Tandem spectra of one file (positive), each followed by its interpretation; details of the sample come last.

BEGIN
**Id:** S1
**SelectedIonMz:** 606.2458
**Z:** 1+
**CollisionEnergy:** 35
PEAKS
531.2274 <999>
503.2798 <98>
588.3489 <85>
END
Formula candidates: C35H38F2NO4S+, score 0.10. RT = 3991 s

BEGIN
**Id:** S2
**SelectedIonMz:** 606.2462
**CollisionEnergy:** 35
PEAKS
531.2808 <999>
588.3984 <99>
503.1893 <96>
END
Formula candidates: C30H41NO10P+, score 0.23. RT = 3993 s

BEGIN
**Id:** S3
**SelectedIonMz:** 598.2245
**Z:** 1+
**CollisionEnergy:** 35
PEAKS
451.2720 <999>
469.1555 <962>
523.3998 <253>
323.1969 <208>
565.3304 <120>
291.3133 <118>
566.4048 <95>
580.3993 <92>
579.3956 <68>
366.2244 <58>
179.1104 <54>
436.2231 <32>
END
Formula candidates: C29H37NNaO11+, score 0.09. RT = 4015 s

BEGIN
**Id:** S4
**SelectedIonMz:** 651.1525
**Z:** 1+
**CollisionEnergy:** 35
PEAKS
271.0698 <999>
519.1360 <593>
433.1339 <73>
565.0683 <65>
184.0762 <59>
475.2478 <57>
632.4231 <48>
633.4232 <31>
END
Ion formula C29H31O17+; adduct and structure open. This scan alone may not settle the call. Much of the strong signal is not assigned to this ion. RT = 4023 s

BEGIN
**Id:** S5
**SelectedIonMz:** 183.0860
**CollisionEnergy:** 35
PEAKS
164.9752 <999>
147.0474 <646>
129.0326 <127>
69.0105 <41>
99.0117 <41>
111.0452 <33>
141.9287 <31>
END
Best ion formula, uncertain: C6H15O6+. This scan alone may not settle the call. Much of the strong signal is not assigned to this ion. RT = 3996 s

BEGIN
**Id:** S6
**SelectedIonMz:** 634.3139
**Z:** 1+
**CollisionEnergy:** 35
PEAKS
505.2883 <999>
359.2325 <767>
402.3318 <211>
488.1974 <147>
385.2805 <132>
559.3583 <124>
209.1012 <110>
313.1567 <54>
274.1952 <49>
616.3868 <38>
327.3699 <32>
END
Unknown. RT = 4037 s

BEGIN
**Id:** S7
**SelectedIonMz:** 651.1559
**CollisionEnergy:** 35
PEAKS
271.1182 <999> = C13H19O6+
519.1541 <663>
184.1396 <96>
433.1914 <73>
633.4125 <49>
632.4101 <47>
565.1629 <32>
END
Ion formula C29H31O17+; adduct and structure open. This scan alone may not settle the call. (p = 0.98). RT = 4025 s

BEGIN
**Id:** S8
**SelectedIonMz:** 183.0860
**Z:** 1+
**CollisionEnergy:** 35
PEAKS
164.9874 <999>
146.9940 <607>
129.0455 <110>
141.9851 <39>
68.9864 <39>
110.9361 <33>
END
Best ion formula, uncertain: C6H15O6+. This scan alone may not settle the call. Much of the strong signal is not assigned to this ion. The spectrum may be mixed. RT = 3995 s

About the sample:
Listed for the study as a whole: Petroselinum crispum, blank sample
Mass spectrometer: LTQ-FT (Thermo Fisher Scientific)
This injection: cultivar: Paramount; organism: Petroselinum crispum; tissue: root
Title: LC-MS analysis of parsley
Repository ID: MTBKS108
